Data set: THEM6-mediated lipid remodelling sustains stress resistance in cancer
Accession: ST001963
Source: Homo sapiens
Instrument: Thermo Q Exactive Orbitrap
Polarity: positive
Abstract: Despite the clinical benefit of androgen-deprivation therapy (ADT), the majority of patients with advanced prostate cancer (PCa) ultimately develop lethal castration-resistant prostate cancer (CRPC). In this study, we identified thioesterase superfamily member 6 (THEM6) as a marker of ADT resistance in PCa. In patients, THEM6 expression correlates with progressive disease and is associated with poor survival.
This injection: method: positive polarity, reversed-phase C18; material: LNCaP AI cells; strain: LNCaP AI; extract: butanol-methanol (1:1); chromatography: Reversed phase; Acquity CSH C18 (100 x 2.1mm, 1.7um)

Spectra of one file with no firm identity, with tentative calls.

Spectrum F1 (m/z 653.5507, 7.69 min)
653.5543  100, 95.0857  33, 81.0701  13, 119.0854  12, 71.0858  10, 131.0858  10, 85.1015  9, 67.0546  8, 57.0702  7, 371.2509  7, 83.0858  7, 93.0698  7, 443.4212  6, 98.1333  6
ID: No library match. Candidate ion formulas, none certain: C43H73O4+ (score 0.75, explains 81%). Top candidate: [M+H]+ of C43H72O4. Under C43H73O4+: peaks explained: 131.0858 C10H11+, 119.0854 C9H11+, 95.0857 C7H11+, 93.0698 C7H9+, 85.1015 C6H13+, 83.0858 C6H11+, 81.0701 C6H9+, 71.0858 C5H11+, 67.0546 C5H7+, 57.0702 C4H9+.

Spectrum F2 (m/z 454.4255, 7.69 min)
184.1336  100 [C10H18NO2+], 436.4177  48, 166.1233  42 [C10H16NO+], 270.3156  26 [C18H40N+], 396.7197  8, 114.9386  8, 245.1960  7, 201.1579  6
ID: Tentatively 10-(octadecylamino)-10-oxodecanoic acid, CCCCCCCCCCCCCCCCCCNC(=O)CCCCCCCCC(=O)O or a related isomer (C28H55NO3, [M+H]+). Class: Fatty Acyls. (p = 0.68).
Candidates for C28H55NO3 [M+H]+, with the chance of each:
10-(octadecylamino)-10-oxodecanoic acid, CCCCCCCCCCCCCCCCCCNC(=O)CCCCCCCCC(=O)O, p=0.68
not listed, p=0.32

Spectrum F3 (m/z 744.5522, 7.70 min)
184.0735  100 [C5H15NO4P+]
ID: Likely formula C41H78NO8P ([M+H]+, ion C41H79NO8P+). Class: Glycerophospholipids. (p = 0.89)

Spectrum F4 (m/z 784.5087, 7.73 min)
184.0735  100, 207.9984  58 [C3H8NNaO6P+], 185.0771  18, 577.5165  9 [C35H70NaO4+], 120.9665  7, 186.0782  5, 599.5009  5 [C37H68NaO4+]
ID: Best ion formula, uncertain: C40H76NNaO10P+. Class: Glycerophospholipids. (p = 0.67)

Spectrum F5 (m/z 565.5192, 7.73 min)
565.5198  100 [C36H69O4+ (precursor)], 109.1011  17 [C8H13+], 57.0703  14 [C4H9+], 95.0857  13 [C7H11+], 83.0857  11 [C6H11+], 563.2621  9, 437.4087  9, 69.0701  9 [C5H9+], 71.0858  9 [C5H11+], 176.0528  9, 529.2296  8, 427.2550  8, 438.3101  8, 279.8039  8, 85.1018  8 [C6H13+]
ID: Best ion formula, uncertain: C36H69O4+. (p = 0.76)

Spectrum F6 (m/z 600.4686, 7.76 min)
89.0598  100 [C4H9O2+], 133.0860  100 [C6H13O3+], 177.1122  64 [C8H17O4+], 415.2549  31 [C18H39O10+], 550.2988  17, 195.0944  14, 540.4158  14, 259.9810  14, 331.8155  14, 50.9112  12, 183.9959  12, 77.0043  11, 85.0614  11
ID: [M+NH4]+ of C30H62O10; probably Polidocanol, CCCCCCCCCCCCOCCOCCOCCOCCOCCOCCOCCOCCOCCO or a near isomer. Class: Organooxygen compounds. (p = 0.83).
Candidates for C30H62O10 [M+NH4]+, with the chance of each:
Polidocanol, CCCCCCCCCCCCOCCOCCOCCOCCOCCOCCOCCOCCOCCO, p=0.83
not listed, p=0.17

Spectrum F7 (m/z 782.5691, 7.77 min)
184.0735  100 [C5H15NO4P+]
ID: Likely the lipid PC 36:4 (C44H80NO8P, [M+H]+). (p = 0.74)

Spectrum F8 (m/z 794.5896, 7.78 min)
577.5197  100 [C37H69O4+], 184.0736  16 [C5H15NO4P+], 198.9745  7, 339.2887  7 [C21H39O3+]
ID: Best ion formula, uncertain: C42H85NO10P+.

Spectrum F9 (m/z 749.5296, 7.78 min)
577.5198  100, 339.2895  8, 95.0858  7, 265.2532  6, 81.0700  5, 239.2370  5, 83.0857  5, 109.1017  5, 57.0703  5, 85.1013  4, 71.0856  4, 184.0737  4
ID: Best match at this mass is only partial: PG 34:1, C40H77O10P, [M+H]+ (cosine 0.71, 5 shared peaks). No formula scored well. Small ions: 95.0858 C7H11+, 81.0700 C6H9+.

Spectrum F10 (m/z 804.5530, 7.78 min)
621.4833  100, 184.0734  20, 745.4756  19 [C41H71NaO8P+ loss of C3H9N], 146.9818  13 [C2H5NaO4P+], 536.8599  11, 786.5637  10, 86.0966  9 [C5H12N+], 113.0568  8 [C4H10NaO2+], 77.0237  8 [C2H5O3+], 61.9751  7, 61.9682  7
ID: Best ion formula, uncertain: C44H80NNaO8P+. Class: Glycerophospholipids. (p = 0.62)

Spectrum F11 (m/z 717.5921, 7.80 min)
184.0736  100 [C5H15NO4P+]
ID: Likely formula C40H81N2O6P ([M+H]+, ion C40H82N2O6P+). Class: Sphingolipids. (p = 0.94)

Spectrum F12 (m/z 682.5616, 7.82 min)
264.2688  100 [C18H34N+], 682.5606  11 [C40H76NO7+ (precursor)], 502.4982  8 [C34H64NO+], 252.2680  7 [C17H34N+], 520.5080  6 [C34H66NO2+], 282.2801  5 [C18H36NO+]
ID: Likely the lipid HexCer 34:1;O2 (C40H77NO8, [M+H-H2O]+). (p = 0.81)

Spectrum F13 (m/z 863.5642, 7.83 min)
603.5355  100 [C39H71O4+], 95.0859  10 [C7H11+], 184.0747  9, 81.0702  4 [C6H9+], 341.3049  4 [C21H41O3+]
ID: Likely the lipid PI 36:2 (C45H83O13P, [M+H]+). (p = 0.81)

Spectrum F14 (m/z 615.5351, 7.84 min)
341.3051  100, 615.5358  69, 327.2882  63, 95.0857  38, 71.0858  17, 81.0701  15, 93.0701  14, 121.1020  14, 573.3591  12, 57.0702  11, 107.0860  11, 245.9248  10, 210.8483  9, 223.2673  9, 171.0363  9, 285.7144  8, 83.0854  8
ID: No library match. Candidate ion formulas, none certain: C40H71O4+ (score 0.89, explains 72%). Top candidate: [M+H]+ of C40H70O4. Under C40H71O4+: fragments: 341.3051 C21H41O3+, 327.2882 C20H39O3+, 121.1020 C9H13+, 107.0860 C8H11+, 95.0857 C7H11+, 93.0701 C7H9+, 83.0854 C6H11+, 81.0701 C6H9+, 71.0858 C5H11+, 57.0702 C4H9+.

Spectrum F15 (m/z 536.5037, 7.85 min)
262.2531  100 [C18H32N+], 280.2637  13 [C18H34NO+], 250.2535  8 [C17H32N+], 518.4948  7 [C34H64NO2+ loss of H2O]
ID: A weak lead: Cer 34:2;O2, C34H65NO3, [M+H]+. (p = 0.54)
